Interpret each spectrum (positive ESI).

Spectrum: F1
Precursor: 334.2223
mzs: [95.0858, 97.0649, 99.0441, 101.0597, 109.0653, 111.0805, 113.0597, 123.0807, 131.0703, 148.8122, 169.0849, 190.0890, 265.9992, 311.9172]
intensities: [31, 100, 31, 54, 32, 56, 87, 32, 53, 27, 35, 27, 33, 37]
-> Likely formula C16H28O6 ([M+NH4]+, ion C16H32NO6+). The spectrum may be mixed. Eluted at 27.9 min. Energy setting: 30.
Fragment ions: m/z 95.0858 C7H11+; m/z 97.0649 C6H9O+; m/z 99.0441 C5H7O2+; m/z 101.0597 C5H9O2+; m/z 109.0653 C7H9O+; m/z 111.0805 C7H11O+; m/z 113.0597 C6H9O2+; m/z 123.0807 C8H11O+; m/z 131.0703 C6H11O3+; m/z 169.0849 C9H13O3+ (loss of C7H19NO3)

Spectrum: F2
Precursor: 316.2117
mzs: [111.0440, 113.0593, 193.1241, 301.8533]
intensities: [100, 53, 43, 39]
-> Tentative composition C16H30NO5+. The spectrum may be mixed. Eluted at 27.9 min. Energy setting: 30.
Fragment ions: m/z 111.0440 C6H7O2+; m/z 113.0593 C6H9O2+

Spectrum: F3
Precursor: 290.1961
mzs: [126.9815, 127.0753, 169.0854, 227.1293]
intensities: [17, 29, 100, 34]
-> Tentative composition C14H28NO5+. A better scan would help confirm this. Much of the strong signal is not assigned to this ion. The spectrum may be mixed. Eluted at 27.9 min. Energy setting: 30.

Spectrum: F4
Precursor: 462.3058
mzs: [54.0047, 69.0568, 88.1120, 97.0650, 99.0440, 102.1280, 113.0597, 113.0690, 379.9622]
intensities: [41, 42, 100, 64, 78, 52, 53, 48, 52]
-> Tentative composition C23H44NO8+. This ion alone may not settle the call. Eluted at 27.9 min. Energy setting: 30.
Fragment ions: m/z 88.1120 C5H14N+; m/z 97.0650 C6H9O+; m/z 99.0440 C5H7O2+; m/z 102.1280 C6H16N+; m/z 113.0597 C6H9O2+

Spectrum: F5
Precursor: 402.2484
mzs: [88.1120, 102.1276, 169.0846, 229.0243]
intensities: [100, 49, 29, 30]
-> Tentative composition C20H36NO7+. This ion alone may not settle the call. The spectrum may be mixed. Eluted at 27.9 min. Energy setting: 30.
Fragment ions: m/z 88.1120 C5H14N+; m/z 102.1276 C6H16N+

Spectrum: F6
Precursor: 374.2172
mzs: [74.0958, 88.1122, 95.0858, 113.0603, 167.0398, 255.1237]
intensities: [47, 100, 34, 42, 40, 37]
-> Tentative composition C18H32NO7+. A better scan would help confirm this. The spectrum may be mixed. Eluted at 27.9 min. Energy setting: 30.
Fragment ions: m/z 74.0958 C4H12N+; m/z 88.1122 C5H14N+; m/z 95.0858 C7H11+; m/z 113.0603 C6H9O2+

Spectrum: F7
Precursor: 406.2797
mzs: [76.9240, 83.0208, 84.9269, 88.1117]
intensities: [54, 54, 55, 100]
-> Tentative composition C20H40NO7+. A better scan would help confirm this. The spectrum may be mixed. Eluted at 27.9 min. Energy setting: 30.

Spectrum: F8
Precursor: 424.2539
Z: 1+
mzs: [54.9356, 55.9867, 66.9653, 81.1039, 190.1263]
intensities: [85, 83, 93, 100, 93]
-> Tentative composition C19H38NO9+. This ion alone may not settle the call. Much of the strong signal is not assigned to this ion. Eluted at 27.9 min. Energy setting: 30.

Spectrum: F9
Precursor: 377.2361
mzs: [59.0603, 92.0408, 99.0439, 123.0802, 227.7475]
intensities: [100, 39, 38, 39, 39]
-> Tentative composition C18H34NO7+. What was isolated is the M+1 isotope of that ion. The spectrum may be mixed. Eluted at 27.9 min. Energy setting: 30.

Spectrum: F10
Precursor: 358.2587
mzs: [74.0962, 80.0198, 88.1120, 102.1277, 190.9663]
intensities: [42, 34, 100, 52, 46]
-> Tentative composition C19H36NO5+. A better scan would help confirm this. The spectrum may be mixed. Eluted at 27.9 min. Energy setting: 30.
Fragment ions: m/z 74.0962 C4H12N+; m/z 88.1120 C5H14N+; m/z 102.1277 C6H16N+

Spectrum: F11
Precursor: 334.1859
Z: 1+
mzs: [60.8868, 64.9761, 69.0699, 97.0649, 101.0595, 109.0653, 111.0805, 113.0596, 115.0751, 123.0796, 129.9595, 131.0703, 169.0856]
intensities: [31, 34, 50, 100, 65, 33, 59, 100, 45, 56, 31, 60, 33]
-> Likely formula C15H24O7 ([M+NH4]+, ion C15H28NO7+). The spectrum may be mixed. Eluted at 27.9 min. Energy setting: 30.
Fragment ions: m/z 69.0699 C5H9+; m/z 97.0649 C6H9O+; m/z 101.0595 C5H9O2+; m/z 109.0653 C7H9O+; m/z 111.0805 C7H11O+; m/z 113.0596 C6H9O2+; m/z 115.0751 C6H11O2+; m/z 123.0796 C8H11O+; m/z 131.0703 C6H11O3+; m/z 169.0856 C9H13O3+ (loss of C6H15NO4)

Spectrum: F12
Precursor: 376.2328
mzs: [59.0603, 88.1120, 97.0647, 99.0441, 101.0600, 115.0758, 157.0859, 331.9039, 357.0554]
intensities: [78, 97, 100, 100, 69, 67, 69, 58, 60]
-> Tentative composition C18H34NO7+. A better scan would help confirm this. Eluted at 27.9 min. Energy setting: 30.
Fragment ions: m/z 88.1120 C5H14N+; m/z 97.0647 C6H9O+; m/z 99.0441 C5H7O2+; m/z 101.0600 C5H9O2+; m/z 115.0758 C6H11O2+; m/z 157.0859 C8H13O3+

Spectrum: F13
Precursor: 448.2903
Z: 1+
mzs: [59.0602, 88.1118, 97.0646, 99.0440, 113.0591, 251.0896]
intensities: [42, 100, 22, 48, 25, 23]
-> Tentative composition C22H42NO8+. Eluted at 27.9 min. Energy setting: 30.
Fragment ions: m/z 88.1118 C5H14N+; m/z 97.0646 C6H9O+; m/z 99.0440 C5H7O2+; m/z 113.0591 C6H9O2+

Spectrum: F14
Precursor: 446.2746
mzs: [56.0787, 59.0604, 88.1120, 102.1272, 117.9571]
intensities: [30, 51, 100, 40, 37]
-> Tentative composition C22H40NO8+. This ion alone may not settle the call. The spectrum may be mixed. Eluted at 27.9 min. Energy setting: 30.
Fragment ions: m/z 88.1120 C5H14N+; m/z 102.1272 C6H16N+

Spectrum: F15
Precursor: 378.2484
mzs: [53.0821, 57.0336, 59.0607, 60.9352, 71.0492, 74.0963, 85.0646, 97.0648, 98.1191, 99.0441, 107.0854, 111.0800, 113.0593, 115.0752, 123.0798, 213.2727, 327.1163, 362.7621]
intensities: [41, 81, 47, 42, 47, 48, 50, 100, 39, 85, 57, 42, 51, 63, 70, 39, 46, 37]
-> Tentative composition C18H36NO7+. The spectrum may be mixed. Eluted at 27.9 min. Energy setting: 30.
Fragment ions: m/z 57.0336 C3H5O+; m/z 71.0492 C4H7O+; m/z 74.0963 C4H12N+; m/z 85.0646 C5H9O+; m/z 97.0648 C6H9O+; m/z 99.0441 C5H7O2+; m/z 107.0854 C8H11+; m/z 111.0800 C7H11O+; m/z 113.0593 C6H9O2+; m/z 115.0752 C6H11O2+; m/z 123.0798 C8H11O+

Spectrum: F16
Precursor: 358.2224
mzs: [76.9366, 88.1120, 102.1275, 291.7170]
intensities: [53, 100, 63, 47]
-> Tentative composition C18H32NO6+. A better scan would help confirm this. The spectrum may be mixed. Eluted at 27.9 min. Energy setting: 30.
Fragment ions: m/z 88.1120 C5H14N+; m/z 102.1275 C6H16N+

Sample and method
Organism: Caenorhabditis elegans
MS platform: Thermo Orbitrap ID-X Tribrid
Method: positive mode lipidomics, C18
Time: day 1 adult
Genotype: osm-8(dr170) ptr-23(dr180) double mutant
Medium: NGM plates with OP50, 51 mM NaCl
Material: whole worms (day 1 adults)
Sample metadata: sample source: C.Elegans tissue
Dataset: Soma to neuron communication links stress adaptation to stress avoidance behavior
